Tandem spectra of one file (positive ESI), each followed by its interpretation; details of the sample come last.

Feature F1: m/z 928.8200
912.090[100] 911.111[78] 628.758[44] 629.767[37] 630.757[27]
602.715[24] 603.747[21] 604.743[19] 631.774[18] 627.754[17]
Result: Best ion formula, uncertain: C59H108NO6+. What was isolated is the M+2 isotope of that ion. Retention 71.0 min.

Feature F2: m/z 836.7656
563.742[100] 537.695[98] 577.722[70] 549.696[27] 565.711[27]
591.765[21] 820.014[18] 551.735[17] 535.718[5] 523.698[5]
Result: Ion formula C52H102NO6+; adduct and structure open. A better scan would help confirm this. Retention 71.0 min.

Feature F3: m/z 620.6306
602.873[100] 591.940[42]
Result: Best ion formula, uncertain: C41H82NO2+. A better scan would help confirm this. Retention 71.0 min.

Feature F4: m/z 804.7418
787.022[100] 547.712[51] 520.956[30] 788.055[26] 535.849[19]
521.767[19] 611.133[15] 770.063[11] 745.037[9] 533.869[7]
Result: Best ion formula, uncertain: C51H98NO5+. This ion alone may not settle the call. Retention 71.1 min.

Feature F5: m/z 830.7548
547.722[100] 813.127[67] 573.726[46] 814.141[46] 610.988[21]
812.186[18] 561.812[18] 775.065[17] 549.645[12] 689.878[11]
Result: Best ion formula, uncertain: C53H100NO5+. A better scan would help confirm this. Retention 71.1 min.

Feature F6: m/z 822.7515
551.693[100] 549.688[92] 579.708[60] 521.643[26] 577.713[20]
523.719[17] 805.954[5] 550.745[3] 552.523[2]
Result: Best ion formula, uncertain: C51H100NO6+. Retention 71.1 min.

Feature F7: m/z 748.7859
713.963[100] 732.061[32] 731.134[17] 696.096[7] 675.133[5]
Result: Best ion formula, uncertain: C50H102NO2+. A better scan would help confirm this. Much of the strong signal is not assigned to this ion. Retention 71.1 min.

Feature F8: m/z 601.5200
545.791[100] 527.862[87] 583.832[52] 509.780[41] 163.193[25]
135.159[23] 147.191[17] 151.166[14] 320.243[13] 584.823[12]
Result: Best ion formula, uncertain: C39H69O4+. A better scan would help confirm this. Retention 71.2 min.

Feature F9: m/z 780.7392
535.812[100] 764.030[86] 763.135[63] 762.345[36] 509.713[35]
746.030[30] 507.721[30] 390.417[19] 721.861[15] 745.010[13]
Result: Best ion formula, uncertain: C49H98NO5+. A better scan would help confirm this. Retention 71.2 min.

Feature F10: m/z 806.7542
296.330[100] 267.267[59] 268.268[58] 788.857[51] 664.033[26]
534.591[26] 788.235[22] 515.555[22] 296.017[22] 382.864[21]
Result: Best ion formula, uncertain: C51H100NO5+. Retention 71.2 min.

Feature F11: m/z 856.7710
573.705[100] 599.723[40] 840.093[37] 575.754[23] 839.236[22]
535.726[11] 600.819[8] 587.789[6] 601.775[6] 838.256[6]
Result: Best ion formula, uncertain: C55H102NO5+. A better scan would help confirm this. Much of the strong signal is not assigned to this ion. Retention 71.3 min.

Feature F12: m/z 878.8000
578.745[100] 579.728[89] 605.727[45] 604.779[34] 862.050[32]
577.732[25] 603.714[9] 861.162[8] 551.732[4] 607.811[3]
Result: Best ion formula, uncertain: C55H106NO6+. What was isolated is the M+2 isotope of that ion. Retention 71.3 min.

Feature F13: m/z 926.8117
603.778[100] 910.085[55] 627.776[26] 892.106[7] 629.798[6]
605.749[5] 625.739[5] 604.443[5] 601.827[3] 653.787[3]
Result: Best ion formula, uncertain: C59H108NO6+. A better scan would help confirm this. Retention 71.4 min.

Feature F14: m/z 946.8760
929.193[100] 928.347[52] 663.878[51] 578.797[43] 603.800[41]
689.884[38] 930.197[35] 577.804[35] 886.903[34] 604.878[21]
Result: Best ion formula, uncertain: C60H116NO6+. Retention 71.4 min.

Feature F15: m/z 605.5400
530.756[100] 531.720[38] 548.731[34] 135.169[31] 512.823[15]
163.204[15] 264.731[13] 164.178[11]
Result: Best ion formula, uncertain: C39H71O4+. What was isolated is the M+2 isotope of that ion. Retention 71.5 min.

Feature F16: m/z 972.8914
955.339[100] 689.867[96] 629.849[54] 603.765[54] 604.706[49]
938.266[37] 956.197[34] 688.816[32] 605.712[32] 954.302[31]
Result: Best ion formula, uncertain: C62H118NO6+. Retention 71.6 min.

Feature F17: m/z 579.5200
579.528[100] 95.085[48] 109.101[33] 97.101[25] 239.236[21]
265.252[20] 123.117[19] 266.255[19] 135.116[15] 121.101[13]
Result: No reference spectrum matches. Formula: undetermined. Low-mass fragments fit 135.116 C10H15+, 123.117 C9H15+, 121.101 C9H13+, 109.101 C8H13+, 97.101 C7H13+, 95.085 C7H11+. Retention 71.6 min.

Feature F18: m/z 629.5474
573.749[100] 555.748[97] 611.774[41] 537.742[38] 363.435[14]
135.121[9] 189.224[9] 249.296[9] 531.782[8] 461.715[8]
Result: Ion formula C41H73O4+; adduct and structure open. A better scan would help confirm this. Retention 71.6 min.

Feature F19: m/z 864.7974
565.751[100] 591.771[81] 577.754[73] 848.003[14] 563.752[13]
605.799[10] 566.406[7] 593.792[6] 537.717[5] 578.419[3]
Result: Best ion formula, uncertain: C54H106NO6+. Retention 71.7 min.

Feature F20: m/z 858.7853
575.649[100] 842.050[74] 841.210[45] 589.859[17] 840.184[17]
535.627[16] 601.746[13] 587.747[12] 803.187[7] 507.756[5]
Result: Best ion formula, uncertain: C55H104NO5+. A better scan would help confirm this. Retention 71.7 min.

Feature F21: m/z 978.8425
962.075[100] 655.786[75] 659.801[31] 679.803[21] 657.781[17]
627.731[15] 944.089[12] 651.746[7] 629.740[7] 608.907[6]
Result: Best ion formula, uncertain: C63H112NO6+. Retention 71.7 min.

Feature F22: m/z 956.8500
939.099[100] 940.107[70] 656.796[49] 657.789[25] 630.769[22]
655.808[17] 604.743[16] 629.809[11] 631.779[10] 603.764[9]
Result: Best ion formula, uncertain: C61H112NO6+. What was isolated is the M+2 isotope of that ion. Retention 71.7 min.

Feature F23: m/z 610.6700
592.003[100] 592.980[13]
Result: Likely inorganic or metal-containing ion. A better scan would help confirm this. Retention 71.7 min.

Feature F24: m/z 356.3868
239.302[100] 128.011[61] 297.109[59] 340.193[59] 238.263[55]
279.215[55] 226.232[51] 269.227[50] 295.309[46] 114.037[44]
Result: Best ion formula, uncertain: C23H50NO+. A better scan would help confirm this. Much of the strong signal is not assigned to this ion. Retention 71.7 min.

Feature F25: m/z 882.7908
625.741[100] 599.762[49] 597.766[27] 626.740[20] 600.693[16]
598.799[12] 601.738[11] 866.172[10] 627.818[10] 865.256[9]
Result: Best ion formula, uncertain: C57H104NO5+. A better scan would help confirm this. Retention 71.7 min.

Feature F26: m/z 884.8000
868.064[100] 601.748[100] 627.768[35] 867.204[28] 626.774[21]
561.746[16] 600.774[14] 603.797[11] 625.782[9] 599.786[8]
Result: Best ion formula, uncertain: C57H106NO5+. A better scan would help confirm this. Retention 71.8 min.

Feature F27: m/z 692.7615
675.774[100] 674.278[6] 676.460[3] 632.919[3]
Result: Likely inorganic or metal-containing ion. Retention 71.8 min.

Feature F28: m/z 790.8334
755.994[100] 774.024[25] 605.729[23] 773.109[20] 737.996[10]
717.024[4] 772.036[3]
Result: Best ion formula, uncertain: C53H108NO2+. A better scan would help confirm this. Much of the strong signal is not assigned to this ion. Retention 71.8 min.

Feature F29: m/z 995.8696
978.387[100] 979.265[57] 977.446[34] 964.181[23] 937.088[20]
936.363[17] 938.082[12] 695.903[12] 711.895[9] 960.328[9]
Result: Best ion formula, uncertain: C63H115N2O6+. This ion alone may not settle the call. Retention 71.8 min.

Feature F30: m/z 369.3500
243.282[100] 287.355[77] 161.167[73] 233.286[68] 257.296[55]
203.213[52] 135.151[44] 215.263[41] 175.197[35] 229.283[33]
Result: Ion formula C27H45+; adduct and structure open. A better scan would help confirm this. Much of the strong signal is not assigned to this ion. Retention 71.9 min.

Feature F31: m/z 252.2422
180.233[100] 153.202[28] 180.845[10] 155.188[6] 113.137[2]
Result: Ion formula C15H30N3+; adduct and structure open. A better scan would help confirm this. Much of the strong signal is not assigned to this ion. Retention 71.9 min.

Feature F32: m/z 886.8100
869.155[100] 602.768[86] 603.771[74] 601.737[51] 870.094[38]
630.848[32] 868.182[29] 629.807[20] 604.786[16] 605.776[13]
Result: Best ion formula, uncertain: C57H106NO5+. What was isolated is the M+2 isotope of that ion. Retention 71.9 min.

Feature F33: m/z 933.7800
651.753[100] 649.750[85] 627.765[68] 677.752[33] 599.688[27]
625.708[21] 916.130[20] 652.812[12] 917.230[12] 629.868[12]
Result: Best ion formula, uncertain: C59H106NaO6+. This ion alone may not settle the call. Retention 71.9 min.

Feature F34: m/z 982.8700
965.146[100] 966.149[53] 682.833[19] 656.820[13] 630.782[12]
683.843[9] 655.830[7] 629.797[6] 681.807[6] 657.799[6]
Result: Best ion formula, uncertain: C63H114NO6+. What was isolated is the M+2 isotope of that ion. Retention 71.9 min.

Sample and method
Organism: Homo sapiens
MS platform: LTQ Orbitrap Velos
Study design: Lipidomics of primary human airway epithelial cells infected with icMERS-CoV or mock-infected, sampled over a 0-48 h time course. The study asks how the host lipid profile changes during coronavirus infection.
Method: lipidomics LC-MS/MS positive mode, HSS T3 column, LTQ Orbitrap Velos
Treatment: icMERS-CoV infection
Time: 36 h
Material: primary human airway epithelial cells
Title: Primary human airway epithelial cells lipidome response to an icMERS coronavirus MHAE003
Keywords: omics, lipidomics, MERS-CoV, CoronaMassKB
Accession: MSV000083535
